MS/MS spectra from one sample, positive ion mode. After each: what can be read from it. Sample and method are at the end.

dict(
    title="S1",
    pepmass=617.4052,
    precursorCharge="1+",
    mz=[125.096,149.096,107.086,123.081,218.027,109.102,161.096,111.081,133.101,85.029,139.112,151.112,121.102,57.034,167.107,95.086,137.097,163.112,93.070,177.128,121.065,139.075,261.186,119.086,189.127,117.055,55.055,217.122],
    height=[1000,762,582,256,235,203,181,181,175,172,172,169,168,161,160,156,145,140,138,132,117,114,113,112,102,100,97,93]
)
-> Tentative composition C36H57O8+. RT = 10.0 min.
Annotated peaks: m/z 55.055 C4H7+; m/z 57.034 C3H5O+; m/z 85.029 C4H5O2+; m/z 93.070 C7H9+; m/z 95.086 C7H11+; m/z 107.086 C8H11+; m/z 109.102 C8H13+; m/z 111.081 C7H11O+; m/z 117.055 C5H9O3+; m/z 119.086 C9H11+; m/z 121.065 C8H9O+; m/z 121.102 C9H13+; m/z 123.081 C8H11O+; m/z 125.096 C8H13O+; m/z 133.101 C10H13+; m/z 137.097 C9H13O+; m/z 139.075 C8H11O2+; m/z 139.112 C9H15O+; m/z 149.096 C10H13O+; m/z 151.112 C10H15O+; m/z 161.096 C11H13O+; m/z 163.112 C11H15O+; m/z 167.107 C10H15O2+; m/z 177.128 C12H17O+; m/z 189.127 C13H17O+; m/z 217.122 C14H17O2+; m/z 261.186 C17H25O2+

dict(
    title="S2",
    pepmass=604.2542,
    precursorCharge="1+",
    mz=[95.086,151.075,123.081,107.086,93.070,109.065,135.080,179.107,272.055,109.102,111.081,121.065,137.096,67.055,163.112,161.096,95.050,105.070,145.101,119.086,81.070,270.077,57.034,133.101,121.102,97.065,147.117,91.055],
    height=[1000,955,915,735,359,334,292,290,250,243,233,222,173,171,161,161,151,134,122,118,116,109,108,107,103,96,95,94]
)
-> Tentative composition C34H38NO9+. RT = 10.0 min.
Annotated peaks: m/z 57.034 C3H5O+; m/z 67.055 C5H7+; m/z 81.070 C6H9+; m/z 91.055 C7H7+; m/z 93.070 C7H9+; m/z 95.050 C6H7O+; m/z 95.086 C7H11+; m/z 97.065 C6H9O+; m/z 105.070 C8H9+; m/z 107.086 C8H11+; m/z 109.065 C7H9O+; m/z 109.102 C8H13+; m/z 111.081 C7H11O+; m/z 119.086 C9H11+; m/z 121.065 C8H9O+; m/z 121.102 C9H13+; m/z 123.081 C8H11O+; m/z 133.101 C10H13+; m/z 135.080 C9H11O+; m/z 137.096 C9H13O+; m/z 145.101 C11H13+; m/z 147.117 C11H15+; m/z 151.075 C9H11O2+; m/z 161.096 C11H13O+; m/z 163.112 C11H15O+; m/z 179.107 C11H15O2+; m/z 270.077 C15H12NO4+; m/z 272.055 C14H10NO5+
Structure candidates for C34H41NO11 [M+H-2H2O]+, most likely first: Demethyl-desacetyl-rifamycin S, CC1=CC=CC(C)C(O)C(C)C(O)C(C)C(O)C(C)C(O)C=COC2(C)Oc3c(C)c(O)c4c(c3C2=O)C(=O)C=C(NC1=O)C4=O 10%; other 90%

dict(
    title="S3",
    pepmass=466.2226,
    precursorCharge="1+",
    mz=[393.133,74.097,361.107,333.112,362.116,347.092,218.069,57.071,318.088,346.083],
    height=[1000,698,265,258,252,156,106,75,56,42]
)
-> Ion C27H32NO6+, likely [M+H]+ of C27H31NO6; structure open. RT = 10.1 min.
Annotated peaks: m/z 57.071 C4H9+; m/z 74.097 C4H12N+; m/z 333.112 C21H17O4+; m/z 362.116 C22H18O5+•; m/z 393.133 C23H21O6+

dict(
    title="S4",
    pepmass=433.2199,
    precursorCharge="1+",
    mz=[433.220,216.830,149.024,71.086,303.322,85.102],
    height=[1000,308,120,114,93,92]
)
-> Tentative composition C22H34NaO7+. A better scan would help confirm this. RT = 10.0 min

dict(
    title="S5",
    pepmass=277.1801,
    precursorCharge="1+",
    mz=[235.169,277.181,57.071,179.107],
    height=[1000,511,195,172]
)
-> Tentatively (2,6-ditert-butyl-4-formylphenyl) acetate, CC(=O)Oc1c(C(C)(C)C)cc(C=O)cc1C(C)(C)C or a related isomer (C17H24O3, [M+H]+). RT = 10.1 min.
Annotated peaks: m/z 57.071 C4H9+; m/z 179.107 C11H15O2+; m/z 235.169 C15H23O2+; m/z 277.181 C17H25O3+ (precursor)
Structure candidates for C17H24O3 [M+H]+, most likely first: (2,6-ditert-butyl-4-formylphenyl) acetate, CC(=O)Oc1c(C(C)(C)C)cc(C=O)cc1C(C)(C)C 35%; (2,4-ditert-butyl-6-formylphenyl) acetate, CC(=O)Oc1c(C=O)cc(C(C)(C)C)cc1C(C)(C)C 5%; (3,6-ditert-butyl-2-formylphenyl) acetate, CC(=O)Oc1c(C(C)(C)C)ccc(C(C)(C)C)c1C=O 3%; CC(=O)OC=C1C=C(C(C)(C)C)C(=O)C(C(C)(C)C)=C1 3%; other 54%

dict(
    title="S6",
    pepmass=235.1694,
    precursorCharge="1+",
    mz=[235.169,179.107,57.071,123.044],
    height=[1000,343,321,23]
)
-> [M+H]+ of C15H22O2; best candidate, uncertain: 3,5-Ditert-butyl-4-hydroxybenzaldehyde, CC(C)(C)c1cc(C=O)cc(C(C)(C)C)c1O. RT = 10.0 min.
Annotated peaks: m/z 57.071 C4H9+; m/z 123.044 C7H7O2+; m/z 179.107 C11H15O2+; m/z 235.169 C15H23O2+ (precursor)
Structure candidates for C15H22O2 [M+H]+, most likely first: 3,5-Ditert-butyl-4-hydroxybenzaldehyde, CC(C)(C)c1cc(C=O)cc(C(C)(C)C)c1O 59%; 3,5-Di-tert-butylsalicylaldehyde, CC(C)(C)c1cc(C=O)c(O)c(C(C)(C)C)c1 6%; other 35%

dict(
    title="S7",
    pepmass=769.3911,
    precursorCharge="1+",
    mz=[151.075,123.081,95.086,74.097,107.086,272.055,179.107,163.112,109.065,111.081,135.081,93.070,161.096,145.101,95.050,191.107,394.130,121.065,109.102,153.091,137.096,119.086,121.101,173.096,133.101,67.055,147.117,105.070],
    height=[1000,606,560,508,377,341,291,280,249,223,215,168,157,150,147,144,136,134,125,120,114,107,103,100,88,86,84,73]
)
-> Tentatively CCCNCc1c2c(O)c3c(O)c(C)c4c(c3c1O)C(=O)C(C)(OC=CC(OC)C(C)C(OC(C)=O)C(C)C(O)C(C)C(O)C(C)C=CC=C(C)C(=O)N2)O4 or a related isomer (C41H56N2O12, [M+H]+). RT = 10.0 min.
Annotated peaks: m/z 67.055 C5H7+; m/z 74.097 C4H12N+; m/z 93.070 C7H9+; m/z 95.050 C6H7O+; m/z 95.086 C7H11+; m/z 105.070 C8H9+; m/z 107.086 C8H11+; m/z 109.065 C7H9O+; m/z 109.102 C8H13+; m/z 111.081 C7H11O+; m/z 119.086 C9H11+; m/z 121.065 C8H9O+; m/z 121.101 C9H13+; m/z 123.081 C8H11O+; m/z 133.101 C10H13+; m/z 135.081 C9H11O+; m/z 137.096 C9H13O+; m/z 145.101 C11H13+; m/z 147.117 C11H15+; m/z 151.075 C9H11O2+; m/z 153.091 C9H13O2+; m/z 161.096 C11H13O+; m/z 163.112 C11H15O+; m/z 173.096 C12H13O+; m/z 179.107 C11H15O2+; m/z 191.107 C12H15O2+; m/z 272.055 C14H10NO5+; m/z 394.130 C22H20NO6+
Structure candidates for C41H56N2O12 [M+H]+, most likely first: CCN(CC)C(=O)COc1cc2c(O)c3c(O)c(C)c4c(c13)C(=O)C(C)(OC=CC(OC)C(C)C(O)C(C)C(O)C(C)C(O)C(C)C=CC=C(C)C(=O)N2)O4 29%; CCCNCc1c2c(O)c3c(O)c(C)c4c(c3c1O)C(=O)C(C)(OC=CC(OC)C(C)C(OC(C)=O)C(C)C(O)C(C)C(O)C(C)C=CC=C(C)C(=O)N2)O4 7%; other 64%

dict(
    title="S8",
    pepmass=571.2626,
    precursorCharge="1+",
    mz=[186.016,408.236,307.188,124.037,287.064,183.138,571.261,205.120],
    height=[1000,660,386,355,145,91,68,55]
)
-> [M+Na]+ of C28H40N2O9; best candidate, uncertain: Antimycin A, CCCCCCC1C(=O)OC(C)C(NC(=O)c2cccc(NC=O)c2O)C(=O)OC(C)C1OC(=O)CC(C)C. RT = 10.0 min.
Annotated peaks: m/z 124.037 C4H7NNaO2+; m/z 183.138 C11H19O2+; m/z 186.016 C8H5NNaO3+; m/z 205.120 C11H18NaO2+; m/z 287.064 C12H12N2NaO5+; m/z 408.236 C20H35NNaO6+; m/z 571.261 C28H40N2NaO9+ (precursor)
Structure candidates for C28H40N2O9 [M+Na]+, most likely first: Antimycin A, CCCCCCC1C(=O)OC(C)C(NC(=O)c2cccc(NC=O)c2O)C(=O)OC(C)C1OC(=O)CC(C)C 65%; Antimycin A1a, CCCCCCC1C(=O)OC(C)C(NC(=O)c2cccc(NC=O)c2O)C(=O)OC(C)C1OC(=O)C(C)CC 14%; CCCCCCC1C(=O)OC(C)C(NC(=O)c2cccc(NC=O)c2O)C(=O)OC(C)C1C(C)(CC)C(=O)O 3%; other 18%

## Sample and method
Instrument: Q Exactive HF
Preparation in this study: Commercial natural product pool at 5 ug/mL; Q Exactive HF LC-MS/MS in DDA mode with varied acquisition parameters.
Run details: method: DDA, monoisotopic selection on; dose: 5 ug/mL; material: commercial natural products pool
Dataset: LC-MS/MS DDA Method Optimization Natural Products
